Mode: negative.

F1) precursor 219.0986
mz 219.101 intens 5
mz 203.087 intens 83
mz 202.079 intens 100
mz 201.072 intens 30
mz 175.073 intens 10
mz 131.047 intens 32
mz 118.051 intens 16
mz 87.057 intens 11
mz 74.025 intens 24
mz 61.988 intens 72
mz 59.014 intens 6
By mass alone: 118.051 C4H8NO3-, 87.057 C3H7N2O-, 74.025 C2H4NO2-, 59.014 C2H3O2-. The spectrum may be mixed. Retention time: 235 s. Energy setting: 40.

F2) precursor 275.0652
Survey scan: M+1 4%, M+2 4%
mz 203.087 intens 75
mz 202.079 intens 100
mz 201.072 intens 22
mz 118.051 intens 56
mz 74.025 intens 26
By mass alone: 118.051 C4H8NO3-, 74.025 C2H4NO2-. Retention time: 235 s. Energy setting: 40.

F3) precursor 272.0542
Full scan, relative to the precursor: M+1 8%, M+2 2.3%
mz 272.055 intens 7 precursor
mz 242.044 intens 95 C6H13NO7P-
mz 203.087 intens 75
mz 202.079 intens 100
mz 201.071 intens 32
mz 171.006 intens 23 C3H8O6P-
mz 168.007 intens 12 C3H7NO5P-
mz 152.996 intens 34 C3H6O5P-
mz 96.969 intens 4 H2O4P-
mz 86.889 intens 4
mz 78.959 intens 94 O3P-
mz 53.902 intens 4
mz 50.021 intens 4
Best ion formula, uncertain: C7H15NO8P-. (p = 0.79). Retention time: 236 s. Energy setting: 40.
Structure candidates for C7H16NO8P [M-H]-, most likely first: COCC(O)COP(=O)(O)OCC(N)C(=O)O (8%); O=C(CO)NCCOP(=O)(O)OCC(O)CO (in silico) (4%); none of these (88%)

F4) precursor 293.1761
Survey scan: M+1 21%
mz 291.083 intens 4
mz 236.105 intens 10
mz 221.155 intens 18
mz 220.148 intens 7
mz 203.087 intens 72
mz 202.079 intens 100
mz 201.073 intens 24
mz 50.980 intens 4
Best ion formula, uncertain: C17H25O4-. Some main peaks are unassigned, so the spectrum may be mixed. Retention time: 236 s. Energy setting: 40.

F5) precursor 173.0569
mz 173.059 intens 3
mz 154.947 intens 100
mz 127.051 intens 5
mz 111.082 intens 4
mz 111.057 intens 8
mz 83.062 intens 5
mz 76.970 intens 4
By mass alone: 127.051 C5H7N2O2-, 111.057 C5H7N2O-. The spectrum may be mixed. Retention time: 238 s. Energy setting: 40.

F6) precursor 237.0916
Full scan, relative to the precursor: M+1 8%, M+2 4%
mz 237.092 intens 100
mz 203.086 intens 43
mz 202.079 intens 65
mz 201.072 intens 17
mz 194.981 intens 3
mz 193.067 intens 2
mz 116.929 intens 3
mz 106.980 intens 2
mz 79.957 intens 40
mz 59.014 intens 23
Tentative formulas, best first: C8H17N2O4S-, score 0.75. If right, neutral C8H18N2O4S, [M-H]-. By mass alone: 59.014 C2H3O2-. Retention time: 238 s. Energy setting: 40.

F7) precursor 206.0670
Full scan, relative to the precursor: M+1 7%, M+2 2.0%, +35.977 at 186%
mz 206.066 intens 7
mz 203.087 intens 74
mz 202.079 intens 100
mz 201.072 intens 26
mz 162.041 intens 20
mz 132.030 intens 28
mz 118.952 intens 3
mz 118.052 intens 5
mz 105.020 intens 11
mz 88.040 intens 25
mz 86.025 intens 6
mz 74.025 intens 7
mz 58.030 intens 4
Best ion formula, uncertain: C7H12NO6-. Some main peaks are unassigned, so the spectrum may be mixed. Retention time: 239 s. Energy setting: 40.

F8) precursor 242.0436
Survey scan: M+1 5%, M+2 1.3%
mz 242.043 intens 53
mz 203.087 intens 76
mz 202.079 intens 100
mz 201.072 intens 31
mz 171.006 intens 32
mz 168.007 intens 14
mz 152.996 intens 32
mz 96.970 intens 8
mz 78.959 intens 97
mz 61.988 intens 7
Ion formula C6H13NO7P-; adduct and structure open. Retention time: 239 s. Energy setting: 40.

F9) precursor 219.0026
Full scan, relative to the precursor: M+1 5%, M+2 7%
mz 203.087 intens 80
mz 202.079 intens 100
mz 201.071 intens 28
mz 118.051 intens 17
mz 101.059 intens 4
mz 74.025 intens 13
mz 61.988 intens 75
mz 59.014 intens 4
Unassigned. Retention time: 241 s. Energy setting: 40.

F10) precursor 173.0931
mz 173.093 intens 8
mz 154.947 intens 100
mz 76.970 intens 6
Best ion formula, uncertain: C7H13N2O3-. Some main peaks are unassigned, so the spectrum may be mixed. The spectrum may be mixed. Retention time: 242 s. Energy setting: 40.

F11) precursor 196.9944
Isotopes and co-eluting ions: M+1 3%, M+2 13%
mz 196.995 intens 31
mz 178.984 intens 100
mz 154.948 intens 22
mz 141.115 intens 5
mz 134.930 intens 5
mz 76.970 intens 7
Tentative formulas, best first: C5H9O4S2-, score 0.65. If right, neutral C5H10O4S2, [M-H]-. Under C5H9O4S2-: peaks explained: 178.984 C5H7O3S2-, 154.948 C2H3O4S2-, 76.970 CHO2S-. Precursor loses H2O to 178.984, C3H6 to 154.948. Retention time: 242 s. Energy setting: 40.

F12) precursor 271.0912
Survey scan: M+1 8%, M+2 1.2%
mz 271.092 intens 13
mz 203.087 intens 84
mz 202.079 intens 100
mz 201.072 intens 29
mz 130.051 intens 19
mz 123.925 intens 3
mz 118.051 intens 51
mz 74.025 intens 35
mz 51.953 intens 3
By mass alone: 130.051 C5H8NO3-, 118.051 C4H8NO3-, 74.025 C2H4NO2-. Retention time: 243 s. Energy setting: 40.

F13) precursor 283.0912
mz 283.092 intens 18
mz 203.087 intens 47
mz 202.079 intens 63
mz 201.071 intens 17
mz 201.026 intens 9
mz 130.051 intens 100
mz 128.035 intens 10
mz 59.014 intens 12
By mass alone: 130.051 C5H8NO3-, 128.035 C5H6NO3-, 59.014 C2H3O2-. The spectrum may be mixed. Retention time: 243 s. Energy setting: 40.

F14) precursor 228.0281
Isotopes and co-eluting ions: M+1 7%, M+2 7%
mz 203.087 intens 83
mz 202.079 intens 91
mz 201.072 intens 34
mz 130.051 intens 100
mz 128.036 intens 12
Precursor loses H3PO4 to 130.051. By mass alone: 130.051 C5H8NO3-, 128.036 C5H6NO3-. Retention time: 243 s. Energy setting: 40.

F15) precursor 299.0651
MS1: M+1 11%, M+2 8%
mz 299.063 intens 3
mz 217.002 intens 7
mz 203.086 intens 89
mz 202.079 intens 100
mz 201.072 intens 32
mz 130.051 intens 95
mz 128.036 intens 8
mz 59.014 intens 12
By mass alone: 130.051 C5H8NO3-, 128.036 C5H6NO3-, 59.014 C2H3O2-. Retention time: 243 s. Energy setting: 40.

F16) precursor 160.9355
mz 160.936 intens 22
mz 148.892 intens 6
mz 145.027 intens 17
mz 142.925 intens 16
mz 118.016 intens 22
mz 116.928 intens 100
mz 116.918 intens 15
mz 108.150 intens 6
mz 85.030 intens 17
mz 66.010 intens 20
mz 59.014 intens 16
Reads as inorganic or metal-containing ion. (p = 0.80) The spectrum may be mixed. Retention time: 244 s. Energy setting: 40.

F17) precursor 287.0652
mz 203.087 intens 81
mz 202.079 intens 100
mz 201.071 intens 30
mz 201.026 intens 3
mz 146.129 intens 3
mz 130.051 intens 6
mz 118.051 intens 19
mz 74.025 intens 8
By mass alone: 130.051 C5H8NO3-, 118.051 C4H8NO3-, 74.025 C2H4NO2-. Retention time: 244 s. Energy setting: 40.

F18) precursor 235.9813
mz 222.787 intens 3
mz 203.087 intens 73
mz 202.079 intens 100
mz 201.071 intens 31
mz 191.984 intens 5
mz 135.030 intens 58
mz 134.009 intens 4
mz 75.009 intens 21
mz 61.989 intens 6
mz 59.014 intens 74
Not annotated. The spectrum may be mixed. Retention time: 245 s. Energy setting: 40.

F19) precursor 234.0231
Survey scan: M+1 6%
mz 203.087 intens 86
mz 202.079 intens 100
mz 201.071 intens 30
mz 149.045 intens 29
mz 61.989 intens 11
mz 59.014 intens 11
Unassigned. Retention time: 245 s. Energy setting: 40.

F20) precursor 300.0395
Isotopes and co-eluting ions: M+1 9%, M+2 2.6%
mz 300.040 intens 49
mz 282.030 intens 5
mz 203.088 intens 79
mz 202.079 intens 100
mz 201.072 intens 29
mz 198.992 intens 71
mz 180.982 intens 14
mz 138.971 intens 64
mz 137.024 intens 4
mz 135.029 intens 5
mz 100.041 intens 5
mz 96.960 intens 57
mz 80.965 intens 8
Likely formula C8H15NO9S ([M-H]-, ion C8H14NO9S-). Retention time: 246 s. Energy setting: 40.

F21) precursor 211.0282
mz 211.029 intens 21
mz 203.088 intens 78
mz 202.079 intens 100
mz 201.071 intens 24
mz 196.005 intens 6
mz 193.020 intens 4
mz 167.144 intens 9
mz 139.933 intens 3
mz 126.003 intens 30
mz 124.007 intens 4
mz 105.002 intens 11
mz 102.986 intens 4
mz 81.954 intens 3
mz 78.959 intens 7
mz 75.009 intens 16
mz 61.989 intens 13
By mass alone: 75.009 C2H3O3-. The spectrum may be mixed. Retention time: 246 s. Energy setting: 40.

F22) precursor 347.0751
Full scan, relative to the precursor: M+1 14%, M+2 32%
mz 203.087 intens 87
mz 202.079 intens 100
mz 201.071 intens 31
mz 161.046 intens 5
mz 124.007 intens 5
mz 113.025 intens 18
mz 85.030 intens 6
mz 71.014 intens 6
Tentative formulas, best first: C21H15O3S-, score 0.19. By mass alone: 113.025 C5H5O3-, 85.030 C4H5O2-, 71.014 C3H3O2-. Retention time: 246 s. Energy setting: 40.

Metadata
Mass spectrometer: Thermo Orbitrap Exploris 120
Run type: pooled QC
This injection: material: Tumor cells; chromatography: HILIC; Atlantis Premier BEH Z-HILIC Column (2.1 × 100 mm, 1.7 μm)
Study: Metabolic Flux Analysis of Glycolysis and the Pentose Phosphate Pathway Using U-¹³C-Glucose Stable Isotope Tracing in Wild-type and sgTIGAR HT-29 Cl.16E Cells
